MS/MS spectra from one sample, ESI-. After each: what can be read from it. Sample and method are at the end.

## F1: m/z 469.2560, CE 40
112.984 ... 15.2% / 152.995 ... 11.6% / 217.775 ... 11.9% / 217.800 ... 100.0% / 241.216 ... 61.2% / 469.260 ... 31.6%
Ion formula probably C21H42O9P-. Some main peaks are unassigned, so the spectrum may be mixed. The spectrum may be mixed. Eluted at 565 s.

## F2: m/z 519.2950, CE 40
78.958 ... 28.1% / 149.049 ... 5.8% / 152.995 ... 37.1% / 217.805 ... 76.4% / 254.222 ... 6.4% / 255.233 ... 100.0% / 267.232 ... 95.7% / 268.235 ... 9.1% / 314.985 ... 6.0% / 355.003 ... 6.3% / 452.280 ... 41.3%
Ion formula probably C29H43O8-. (p = 0.58) The spectrum may be mixed. Eluted at 550 s.
Peak formulas, by exact mass: 267.232 C17H31O2-; 255.233 C16H31O2-

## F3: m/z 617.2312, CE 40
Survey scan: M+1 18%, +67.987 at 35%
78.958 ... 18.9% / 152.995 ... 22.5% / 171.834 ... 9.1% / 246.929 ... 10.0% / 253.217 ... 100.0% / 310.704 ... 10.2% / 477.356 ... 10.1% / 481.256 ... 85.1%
Candidate ion formulas, none certain: C28H43O11P2- (77% of fragment height). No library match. Eluted at 529 s.

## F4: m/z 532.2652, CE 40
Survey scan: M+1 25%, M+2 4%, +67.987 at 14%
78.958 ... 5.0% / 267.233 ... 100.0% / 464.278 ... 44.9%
A weak lead: LPE 17:1, C22H44NO7P, [M-H+HCOONa]-. Another ion of the same compound would help confirm this. (p = 0.52). Eluted at 540 s.
Peak formulas, by exact mass: 267.233 C17H31O2-; 78.958 O3P-

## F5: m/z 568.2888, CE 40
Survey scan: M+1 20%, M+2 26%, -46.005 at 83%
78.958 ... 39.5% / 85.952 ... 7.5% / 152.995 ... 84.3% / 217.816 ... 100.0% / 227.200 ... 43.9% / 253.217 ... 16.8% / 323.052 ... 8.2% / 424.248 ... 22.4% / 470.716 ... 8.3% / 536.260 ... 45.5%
Composition C25H47NO11P-; not identified further. Likely class: Glycerophospholipids. (p = 0.97). Eluted at 532 s.
Peak formulas, by exact mass: 536.260 C24H43NO10P- loss of CH4O; 323.052 C11H16O9P-; 253.217 C16H29O2-; 227.200 C14H27O2-; 152.995 C3H6O5P-; 78.958 O3P-

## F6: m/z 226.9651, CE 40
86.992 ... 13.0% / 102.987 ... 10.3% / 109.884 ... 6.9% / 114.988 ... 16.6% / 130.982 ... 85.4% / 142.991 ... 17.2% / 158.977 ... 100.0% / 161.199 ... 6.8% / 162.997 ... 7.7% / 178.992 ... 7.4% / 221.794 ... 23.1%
Likely inorganic or metal-containing ion. This scan alone may not settle the call. (p = 0.78) The spectrum may be mixed. Eluted at 541 s.

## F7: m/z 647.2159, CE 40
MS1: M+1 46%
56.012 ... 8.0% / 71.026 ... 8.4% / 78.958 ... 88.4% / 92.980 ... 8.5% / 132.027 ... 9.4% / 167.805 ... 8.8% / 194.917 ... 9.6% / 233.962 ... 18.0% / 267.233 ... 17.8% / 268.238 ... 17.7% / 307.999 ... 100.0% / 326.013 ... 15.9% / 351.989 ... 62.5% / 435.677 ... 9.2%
No confident formula. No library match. Eluted at 561 s.

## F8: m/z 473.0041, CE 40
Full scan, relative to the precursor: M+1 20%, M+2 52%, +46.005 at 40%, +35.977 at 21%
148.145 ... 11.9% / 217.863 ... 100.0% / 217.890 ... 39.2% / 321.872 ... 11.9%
Likely inorganic or metal-containing ion. (p = 0.65). Eluted at 529 s.

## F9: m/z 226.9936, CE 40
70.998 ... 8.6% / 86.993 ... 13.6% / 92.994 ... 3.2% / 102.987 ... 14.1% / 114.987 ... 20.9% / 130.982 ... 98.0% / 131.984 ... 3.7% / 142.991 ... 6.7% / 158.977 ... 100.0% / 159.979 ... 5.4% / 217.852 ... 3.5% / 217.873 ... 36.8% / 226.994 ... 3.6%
Ion formula probably C5H2F7O2-. This spectrum alone may not be enough to confirm it. Some main peaks are unassigned, so the spectrum may be mixed. The spectrum may be mixed. Eluted at 565 s.

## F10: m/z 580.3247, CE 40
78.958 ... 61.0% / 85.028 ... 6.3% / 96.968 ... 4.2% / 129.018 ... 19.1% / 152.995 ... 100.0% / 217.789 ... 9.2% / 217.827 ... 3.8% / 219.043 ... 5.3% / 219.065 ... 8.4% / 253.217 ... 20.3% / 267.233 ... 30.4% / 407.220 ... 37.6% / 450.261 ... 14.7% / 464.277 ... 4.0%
Ion formula probably C27H51NO10P-. Another ion of the same compound would help confirm this. (p = 0.79) The spectrum may be mixed. Eluted at 535 s.
Peak formulas, by exact mass: 464.277 C22H43NO7P-; 450.261 C21H41NO7P-; 407.220 C19H36O7P-; 267.233 C17H31O2-; 253.217 C16H29O2-; 219.065 C12H11O4-; 152.995 C3H6O5P-; 129.018 C5H5O4-; 96.968 H2O4P-; 85.028 C4H5O2-; 78.958 O3P-

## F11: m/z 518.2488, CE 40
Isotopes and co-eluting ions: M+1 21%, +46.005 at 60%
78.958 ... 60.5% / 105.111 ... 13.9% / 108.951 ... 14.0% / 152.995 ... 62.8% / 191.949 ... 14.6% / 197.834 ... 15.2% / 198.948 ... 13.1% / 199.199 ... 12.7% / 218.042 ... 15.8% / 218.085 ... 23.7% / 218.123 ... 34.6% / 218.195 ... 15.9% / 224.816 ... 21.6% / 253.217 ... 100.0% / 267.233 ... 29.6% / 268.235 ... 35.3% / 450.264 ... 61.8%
Ion formula probably C24H41NO9P-. Another ion of the same compound would help confirm this. (p = 0.82). Eluted at 550 s.
Peak formulas, by exact mass: 267.233 C17H31O2-; 253.217 C16H29O2-; 218.042 C4H13NO7P-; 152.995 C3H6O5P-; 78.958 O3P-

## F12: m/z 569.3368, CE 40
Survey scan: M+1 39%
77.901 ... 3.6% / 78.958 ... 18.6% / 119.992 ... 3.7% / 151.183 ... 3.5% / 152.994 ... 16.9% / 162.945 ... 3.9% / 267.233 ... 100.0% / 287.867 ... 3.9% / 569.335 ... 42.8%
Candidate ion formulas, none certain: C29H50N2O7P- (73% of fragment height). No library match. Eluted at 560 s.

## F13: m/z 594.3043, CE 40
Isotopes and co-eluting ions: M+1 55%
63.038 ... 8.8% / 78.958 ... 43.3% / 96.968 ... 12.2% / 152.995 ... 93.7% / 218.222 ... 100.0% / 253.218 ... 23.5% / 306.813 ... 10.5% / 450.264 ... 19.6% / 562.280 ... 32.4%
Ion formula probably C27H49NO11P-. Likely class: Glycerophospholipids. (p = 0.76). Eluted at 533 s.
Peak formulas, by exact mass: 562.280 C26H45NO10P- loss of CH4O; 253.218 C16H29O2-; 152.995 C3H6O5P-; 96.968 H2O4P-; 78.958 O3P-

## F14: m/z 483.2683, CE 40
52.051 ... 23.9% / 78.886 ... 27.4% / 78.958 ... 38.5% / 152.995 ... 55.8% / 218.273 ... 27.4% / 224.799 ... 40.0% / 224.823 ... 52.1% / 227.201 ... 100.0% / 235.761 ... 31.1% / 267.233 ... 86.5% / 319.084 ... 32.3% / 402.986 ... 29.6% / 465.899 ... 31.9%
Ion formula probably C22H42O9P-. What was isolated is the M+2 isotope of that ion. The spectrum may be mixed. Eluted at 519 s.

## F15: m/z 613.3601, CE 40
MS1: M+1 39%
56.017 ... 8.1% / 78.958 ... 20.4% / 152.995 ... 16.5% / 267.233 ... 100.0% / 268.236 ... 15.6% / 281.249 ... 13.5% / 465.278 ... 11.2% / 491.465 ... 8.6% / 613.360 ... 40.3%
Candidate ion formulas, none certain: C36H54O6P- (84% of fragment height). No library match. Eluted at 568 s.

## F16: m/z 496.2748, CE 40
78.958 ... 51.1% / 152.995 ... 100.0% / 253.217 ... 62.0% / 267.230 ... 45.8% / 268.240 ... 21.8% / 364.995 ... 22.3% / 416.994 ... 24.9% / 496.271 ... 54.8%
Ion formula probably C23H44O9P-. What was isolated is the M+1 isotope of that ion. (p = 0.68) The spectrum may be mixed. Eluted at 519 s.

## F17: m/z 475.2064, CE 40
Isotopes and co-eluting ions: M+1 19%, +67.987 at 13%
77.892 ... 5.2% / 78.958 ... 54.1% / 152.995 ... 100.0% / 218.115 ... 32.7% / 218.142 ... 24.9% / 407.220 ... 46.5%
A weak lead: LPA 16:1, C19H37O7P, [M-H+HCOONa]-. Another ion of the same compound would help confirm this. (p = 0.65). Eluted at 549 s.
Peak formulas, by exact mass: 78.958 O3P-

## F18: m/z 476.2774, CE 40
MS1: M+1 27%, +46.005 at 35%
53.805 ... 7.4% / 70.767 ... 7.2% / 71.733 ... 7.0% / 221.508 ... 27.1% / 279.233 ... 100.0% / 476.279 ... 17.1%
C23H43NO7P-; most likely C23H44NO7P as [M-H]-. No structure assigned. Likely class: Glycerophospholipids. This scan alone may not settle the call. (p = 0.93). Eluted at 529 s.
Peak formulas, by exact mass: 476.279 C23H43NO7P- (precursor); 279.233 C18H31O2-

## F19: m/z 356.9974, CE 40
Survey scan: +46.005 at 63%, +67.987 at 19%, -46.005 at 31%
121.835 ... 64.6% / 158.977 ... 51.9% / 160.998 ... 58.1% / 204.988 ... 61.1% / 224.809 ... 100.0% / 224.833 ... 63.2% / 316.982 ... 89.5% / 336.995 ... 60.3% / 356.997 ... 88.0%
Likely inorganic or metal-containing ion. (p = 0.65). Eluted at 531 s.

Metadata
Source: Edwardsiella tarda
Acquired on: Agilent 6470A
Strain: ATCC 15947
Treatment: exogenous L-arginine
Medium: M9 minimal medium
Time: 5 h
Material: Bacterial cells
Run details: sample source: Wild-type
Dataset: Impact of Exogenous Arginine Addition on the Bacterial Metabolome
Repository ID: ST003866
